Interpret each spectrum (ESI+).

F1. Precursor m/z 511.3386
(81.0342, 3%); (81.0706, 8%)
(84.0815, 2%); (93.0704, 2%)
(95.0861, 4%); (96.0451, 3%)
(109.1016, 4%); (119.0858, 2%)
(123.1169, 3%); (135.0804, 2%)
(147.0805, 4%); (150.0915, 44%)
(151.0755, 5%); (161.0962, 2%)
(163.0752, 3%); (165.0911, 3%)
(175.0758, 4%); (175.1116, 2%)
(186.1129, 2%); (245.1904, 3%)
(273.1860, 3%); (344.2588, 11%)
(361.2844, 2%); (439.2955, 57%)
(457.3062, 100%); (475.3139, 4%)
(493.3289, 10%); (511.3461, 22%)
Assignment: Likely formula C27H46N2O7 ([M+H]+, ion C27H47N2O7+). Likely class: Fatty Acyls. (p = 0.78). Retention 6.7 min.
Peaks:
  81.0706 C6H9+
  109.1016 C8H13+
  150.0915 C9H12NO+
  151.0755 C9H11O2+
  344.2588 C22H34NO2+
  439.2955 C27H39N2O3+ (H8O4 lost)
  457.3062 C27H41N2O4+ (3 H2O lost)
  493.3289 C27H45N2O6+ (H2O lost)

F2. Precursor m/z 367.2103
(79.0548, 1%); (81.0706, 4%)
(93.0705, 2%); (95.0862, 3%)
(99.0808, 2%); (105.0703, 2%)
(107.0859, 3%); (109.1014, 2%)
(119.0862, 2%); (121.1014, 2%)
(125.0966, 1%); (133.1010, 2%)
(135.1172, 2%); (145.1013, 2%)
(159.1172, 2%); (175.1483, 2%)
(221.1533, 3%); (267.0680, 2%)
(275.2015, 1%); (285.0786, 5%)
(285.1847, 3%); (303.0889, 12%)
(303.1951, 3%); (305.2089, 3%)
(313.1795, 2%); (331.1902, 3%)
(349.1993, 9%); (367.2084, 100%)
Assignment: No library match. No confident formula. Precursor loses H2O to 349.1993, 2 H2O to 331.1902, CH2O2 + H2O to 303.1951, C6H10O4 to 221.1533. Low-mass fragments fit 159.1172 C12H15+, 145.1013 C11H13+, 135.1172 C10H15+, 133.1010 C10H13+, 125.0966 C8H13O+, 121.1014 C9H13+, 119.0862 C9H11+, 109.1014 C8H13+, 107.0859 C8H11+, 105.0703 C8H9+, 99.0808 C6H11O+, 95.0862 C7H11+, 93.0705 C7H9+, 81.0706 C6H9+, 79.0548 C6H7+. Retention 6.5 min.

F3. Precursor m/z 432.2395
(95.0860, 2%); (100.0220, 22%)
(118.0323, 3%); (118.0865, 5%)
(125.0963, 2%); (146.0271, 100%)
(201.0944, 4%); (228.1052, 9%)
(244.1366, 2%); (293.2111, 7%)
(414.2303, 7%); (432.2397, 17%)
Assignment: Ion formula probably C21H38NO6S+. A better scan would help confirm this. (p = 0.53). Retention 6.5 min.
Peaks:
  100.0220 C4H6NS+
  118.0865 C5H12NO2+
  146.0271 C5H8NO2S+
  228.1052 C11H18NO2S+
  293.2111 C18H29O3+
  414.2303 C21H36NO5S+ (H2O lost)
  432.2397 C21H38NO6S+ precursor

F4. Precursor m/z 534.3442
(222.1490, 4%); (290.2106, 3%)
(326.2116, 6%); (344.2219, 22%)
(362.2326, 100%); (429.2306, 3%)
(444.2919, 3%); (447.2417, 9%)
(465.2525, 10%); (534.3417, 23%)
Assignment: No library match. No confident formula. Retention 6.7 min.

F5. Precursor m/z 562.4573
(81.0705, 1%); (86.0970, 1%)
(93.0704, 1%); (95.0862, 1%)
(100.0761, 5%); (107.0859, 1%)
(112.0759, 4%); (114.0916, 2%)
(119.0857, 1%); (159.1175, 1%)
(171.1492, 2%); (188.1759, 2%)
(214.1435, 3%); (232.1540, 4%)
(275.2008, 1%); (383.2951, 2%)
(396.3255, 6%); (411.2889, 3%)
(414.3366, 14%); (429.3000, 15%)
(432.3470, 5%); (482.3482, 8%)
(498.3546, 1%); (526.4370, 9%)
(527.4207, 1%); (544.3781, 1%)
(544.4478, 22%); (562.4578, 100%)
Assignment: Likely formula C33H59N3O4 ([M+H]+, ion C33H60N3O4+). Likely class: Steroids and steroid derivatives. A better scan would help confirm this. (p = 0.89). Retention 6.7 min.
Peaks:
  81.0705 C6H9+
  86.0970 C5H12N+
  93.0704 C7H9+
  95.0862 C7H11+
  100.0761 C5H10NO+
  107.0859 C8H11+
  112.0759 C6H10NO+
  114.0916 C6H12NO+
  119.0857 C9H11+
  159.1175 C12H15+
  171.1492 C9H19N2O+
  188.1759 C9H22N3O+
  214.1435 C11H20NO3+
  232.1540 C11H22NO4+
  275.2008 C18H27O2+
  414.3366 C27H44NO2+
  432.3470 C27H46NO3+
  526.4370 C33H56N3O2+ (2 H2O lost)
  527.4207 C33H55N2O3+ (H2O + NH3 lost)
  544.4478 C33H58N3O3+ (H2O lost)
  562.4578 C33H60N3O4+ precursor
Chance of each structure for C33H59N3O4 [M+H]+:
  CC(=O)NCCCCNCCCNC(=O)CCC(C)C1CCC2C3CCC4CC(O)CCC4(C)C3CC(O)C12C: 0.30
  CC(=O)NCCCCNCCCNC(=O)CCC(C)C1CCC2C3CC(O)C4CC(O)CCC4(C)C3CCC12C: 0.10
  N-acetyl-spermidine-CDCA, CC(=O)NCCCCNCCCNC(=O)CCC(C)C1CCC2C3C(O)CC4CC(O)CCC4(C)C3CCC12C: 0.10
  not listed: 0.50

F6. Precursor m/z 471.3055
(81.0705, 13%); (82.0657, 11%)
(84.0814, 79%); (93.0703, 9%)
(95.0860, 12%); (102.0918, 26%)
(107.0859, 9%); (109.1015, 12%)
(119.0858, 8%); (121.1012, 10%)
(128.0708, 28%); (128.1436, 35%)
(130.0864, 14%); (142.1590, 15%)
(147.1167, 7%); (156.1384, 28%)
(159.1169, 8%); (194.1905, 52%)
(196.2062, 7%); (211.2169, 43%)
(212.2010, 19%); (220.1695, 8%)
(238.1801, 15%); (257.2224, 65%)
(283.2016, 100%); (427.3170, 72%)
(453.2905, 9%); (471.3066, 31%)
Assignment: Likely formula C24H42N2O7 ([M+H]+, ion C24H43N2O7+). A better scan would help confirm this. (p = 0.72). Retention 6.5 min.
Peaks:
  81.0705 C6H9+
  82.0657 C5H8N+
  84.0814 C5H10N+
  93.0703 C7H9+
  95.0860 C7H11+
  102.0918 C5H12NO+
  107.0859 C8H11+
  109.1015 C8H13+
  119.0858 C9H11+
  121.1012 C9H13+
  128.0708 C6H10NO2+
  128.1436 C8H18N+
  130.0864 C6H12NO2+
  142.1590 C9H20N+
  147.1167 C11H15+
  156.1384 C9H18NO+
  159.1169 C12H15+
  194.1905 C13H24N+
  196.2062 C13H26N+
  211.2169 C13H27N2+
  212.2010 C13H26NO+
  220.1695 C14H22NO+
  238.1801 C14H24NO2+
  257.2224 C14H29N2O2+
  283.2016 C15H27N2O3+
  427.3170 C23H43N2O5+ (CO2 lost)
  471.3066 C24H43N2O7+ precursor

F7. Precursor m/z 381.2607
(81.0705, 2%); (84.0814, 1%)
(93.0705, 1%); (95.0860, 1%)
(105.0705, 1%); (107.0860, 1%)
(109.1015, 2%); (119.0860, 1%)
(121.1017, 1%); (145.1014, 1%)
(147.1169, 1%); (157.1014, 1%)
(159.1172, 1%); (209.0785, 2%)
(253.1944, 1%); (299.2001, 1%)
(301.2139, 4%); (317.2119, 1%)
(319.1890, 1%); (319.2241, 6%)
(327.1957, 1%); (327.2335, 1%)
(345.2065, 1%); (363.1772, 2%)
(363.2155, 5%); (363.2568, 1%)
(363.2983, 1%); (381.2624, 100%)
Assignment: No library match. No confident formula. Low-mass fragments fit 159.1172 C12H15+, 157.1014 C12H13+, 147.1169 C11H15+, 145.1014 C11H13+, 121.1017 C9H13+, 119.0860 C9H11+, 109.1015 C8H13+, 107.0860 C8H11+, 105.0705 C8H9+, 95.0860 C7H11+, 93.0705 C7H9+, 84.0814 C5H10N+, 81.0705 C6H9+. Often a marker: 84.0814 (lysine or pipecolate immonium); isomers are possible. Retention 6.6 min.

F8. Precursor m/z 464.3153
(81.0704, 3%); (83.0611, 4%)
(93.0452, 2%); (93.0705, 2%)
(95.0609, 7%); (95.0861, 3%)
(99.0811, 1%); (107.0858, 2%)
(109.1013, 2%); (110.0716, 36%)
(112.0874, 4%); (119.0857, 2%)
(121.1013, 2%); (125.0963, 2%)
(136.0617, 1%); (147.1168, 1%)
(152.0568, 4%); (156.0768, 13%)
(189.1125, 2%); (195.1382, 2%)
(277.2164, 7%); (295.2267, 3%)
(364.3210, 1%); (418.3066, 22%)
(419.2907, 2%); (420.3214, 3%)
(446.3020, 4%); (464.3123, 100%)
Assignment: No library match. No confident formula. Low-mass fragments fit 156.0768 C6H10N3O2+, 125.0963 C8H13O+, 121.1013 C9H13+, 109.1013 C8H13+, 107.0858 C8H11+, 95.0861 C7H11+, 95.0609 C5H7N2+, 93.0705 C7H9+, 93.0452 C5H5N2+, 83.0611 C4H7N2+, 81.0704 C6H9+. Retention 6.5 min.

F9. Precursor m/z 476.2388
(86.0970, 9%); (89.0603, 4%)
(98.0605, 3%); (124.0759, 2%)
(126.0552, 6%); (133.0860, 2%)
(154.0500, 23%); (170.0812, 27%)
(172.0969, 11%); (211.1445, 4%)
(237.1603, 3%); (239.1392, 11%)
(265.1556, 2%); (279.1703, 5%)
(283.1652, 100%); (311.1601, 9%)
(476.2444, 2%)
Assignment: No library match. Candidate ion formulas, none certain: C24H34N3O7+ 0.40. Low-mass fragments fit 172.0969 C8H14NO3+, 154.0500 C7H8NO3+, 126.0552 C6H8NO2+, 86.0970 C5H12N+. Retention 6.6 min.

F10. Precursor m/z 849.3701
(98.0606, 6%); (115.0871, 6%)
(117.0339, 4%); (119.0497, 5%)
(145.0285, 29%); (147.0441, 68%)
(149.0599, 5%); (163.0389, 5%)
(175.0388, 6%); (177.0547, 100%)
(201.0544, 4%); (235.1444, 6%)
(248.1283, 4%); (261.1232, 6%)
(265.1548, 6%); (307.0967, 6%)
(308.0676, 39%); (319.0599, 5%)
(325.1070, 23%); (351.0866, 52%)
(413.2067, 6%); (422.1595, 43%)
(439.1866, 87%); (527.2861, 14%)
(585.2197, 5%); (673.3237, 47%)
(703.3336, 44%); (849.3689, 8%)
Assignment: Likely formula C47H52N4O11 ([M+H]+, ion C47H53N4O11+). (p = 0.83). Retention 6.5 min.
Peaks:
  98.0606 C5H8NO+
  115.0871 C5H11N2O+
  117.0339 C8H5O+
  119.0497 C8H7O+
  145.0285 C9H5O2+
  147.0441 C9H7O2+
  149.0599 C9H9O2+
  163.0389 C9H7O3+
  175.0388 C10H7O3+
  177.0547 C10H9O3+
  201.0544 C12H9O3+
  235.1444 C13H19N2O2+
  248.1283 C14H18NO3+
  261.1232 C14H17N2O3+
  265.1548 C14H21N2O3+
  308.0676 C16H10N3O4+
  319.0599 C19H11O5+
  325.1070 C19H17O5+
  413.2067 C23H29N2O5+
  422.1595 C24H24NO6+
  439.1866 C24H27N2O6+
  585.2197 C28H33N4O10+
  673.3237 C37H45N4O8+
  703.3336 C38H47N4O9+
  849.3689 C47H53N4O11+ precursor

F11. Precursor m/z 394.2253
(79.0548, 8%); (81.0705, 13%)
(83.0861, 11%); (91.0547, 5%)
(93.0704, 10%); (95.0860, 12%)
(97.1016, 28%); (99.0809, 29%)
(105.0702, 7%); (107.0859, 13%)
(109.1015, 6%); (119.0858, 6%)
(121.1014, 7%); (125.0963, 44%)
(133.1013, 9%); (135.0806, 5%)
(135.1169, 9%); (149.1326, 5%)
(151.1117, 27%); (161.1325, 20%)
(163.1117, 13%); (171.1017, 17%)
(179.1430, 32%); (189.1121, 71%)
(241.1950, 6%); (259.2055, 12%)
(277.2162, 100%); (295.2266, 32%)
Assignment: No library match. No confident formula. Low-mass fragments fit 171.1017 C9H15O3+, 161.1325 C12H17+, 151.1117 C10H15O+, 135.1169 C10H15+, 133.1013 C10H13+, 125.0963 C8H13O+, 121.1014 C9H13+, 119.0858 C9H11+, 109.1015 C8H13+, 107.0859 C8H11+, 105.0702 C8H9+, 99.0809 C6H11O+, 97.1016 C7H13+, 95.0860 C7H11+, 93.0704 C7H9+, 91.0547 C7H7+, 83.0861 C6H11+, 81.0705 C6H9+, 79.0548 C6H7+. Retention 6.5 min.

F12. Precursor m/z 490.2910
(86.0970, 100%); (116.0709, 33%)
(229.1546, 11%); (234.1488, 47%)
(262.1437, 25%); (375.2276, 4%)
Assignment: Likely formula C26H39N3O6 ([M+H]+, ion C26H40N3O6+). Likely class: Carboxylic acids and derivatives. (p = 0.86). Retention 6.6 min.
Peaks:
  86.0970 C5H12N+
  116.0709 C5H10NO2+
  229.1546 C11H21N2O3+
  234.1488 C14H20NO2+
  262.1437 C15H20NO3+
  375.2276 C21H31N2O4+

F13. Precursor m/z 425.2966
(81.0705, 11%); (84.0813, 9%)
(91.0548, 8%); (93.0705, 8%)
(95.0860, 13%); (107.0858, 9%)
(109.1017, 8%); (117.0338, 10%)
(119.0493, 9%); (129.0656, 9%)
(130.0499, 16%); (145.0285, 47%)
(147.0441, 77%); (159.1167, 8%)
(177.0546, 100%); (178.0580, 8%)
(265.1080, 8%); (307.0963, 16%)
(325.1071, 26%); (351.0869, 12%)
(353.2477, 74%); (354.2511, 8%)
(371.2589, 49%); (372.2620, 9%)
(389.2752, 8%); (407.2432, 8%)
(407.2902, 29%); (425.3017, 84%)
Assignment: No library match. No confident formula. Low-mass fragments fit 159.1167 C12H15+, 130.0499 C5H8NO3+, 129.0656 C5H9N2O2+, 109.1017 C8H13+, 107.0858 C8H11+, 95.0860 C7H11+, 93.0705 C7H9+, 91.0548 C7H7+, 84.0813 C5H10N+, 81.0705 C6H9+. Retention 6.5 min.

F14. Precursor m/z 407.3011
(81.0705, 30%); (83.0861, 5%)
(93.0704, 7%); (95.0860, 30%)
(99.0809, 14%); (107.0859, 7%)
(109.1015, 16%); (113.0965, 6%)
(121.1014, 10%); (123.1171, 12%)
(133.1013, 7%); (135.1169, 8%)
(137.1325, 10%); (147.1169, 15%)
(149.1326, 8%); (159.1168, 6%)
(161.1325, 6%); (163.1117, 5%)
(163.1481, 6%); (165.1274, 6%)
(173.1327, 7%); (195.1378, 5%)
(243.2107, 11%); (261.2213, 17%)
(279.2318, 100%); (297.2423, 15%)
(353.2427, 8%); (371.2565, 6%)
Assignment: Likely formula C21H42O7 ([M+H]+, ion C21H43O7+). (p = 0.75). Retention 6.5 min.
Peaks:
  81.0705 C6H9+
  83.0861 C6H11+
  93.0704 C7H9+
  95.0860 C7H11+
  99.0809 C6H11O+
  107.0859 C8H11+
  109.1015 C8H13+
  113.0965 C7H13O+
  121.1014 C9H13+
  123.1171 C9H15+
  133.1013 C10H13+
  135.1169 C10H15+
  137.1325 C10H17+
  147.1169 C11H15+
  149.1326 C11H17+
  159.1168 C12H15+
  161.1325 C12H17+
  163.1117 C11H15O+
  163.1481 C12H19+
  165.1274 C11H17O+
  173.1327 C13H17+
  195.1378 C12H19O2+
  243.2107 C18H27+
  261.2213 C18H29O+
  279.2318 C18H31O2+
  297.2423 C18H33O3+

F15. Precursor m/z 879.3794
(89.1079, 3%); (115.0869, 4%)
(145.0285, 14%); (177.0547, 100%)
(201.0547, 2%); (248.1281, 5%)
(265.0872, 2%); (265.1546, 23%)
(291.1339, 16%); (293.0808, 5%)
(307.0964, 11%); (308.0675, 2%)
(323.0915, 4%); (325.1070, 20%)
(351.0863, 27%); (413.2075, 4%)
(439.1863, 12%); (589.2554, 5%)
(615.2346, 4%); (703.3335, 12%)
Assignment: Likely formula C48H54N4O12 ([M+H]+, ion C48H55N4O12+). (p = 0.88). Retention 6.5 min.
Peaks:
  145.0285 C9H5O2+
  177.0547 C10H9O3+
  248.1281 C14H18NO3+
  265.1546 C14H21N2O3+
  291.1339 C15H19N2O4+
  293.0808 C18H13O4+
  307.0964 C19H15O4+
  323.0915 C19H15O5+
  325.1070 C19H17O5+
  351.0863 C20H15O6+
  413.2075 C23H29N2O5+
  439.1863 C24H27N2O6+
  589.2554 C33H37N2O8+
  615.2346 C34H35N2O9+
  703.3335 C38H47N4O9+

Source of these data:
Instrument: Q Exactive
Study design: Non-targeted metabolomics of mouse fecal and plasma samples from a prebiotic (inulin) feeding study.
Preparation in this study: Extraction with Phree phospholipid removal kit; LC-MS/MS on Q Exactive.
Sample metadata: run type: pooled QC
Dataset: Plasma and Fecal Samples
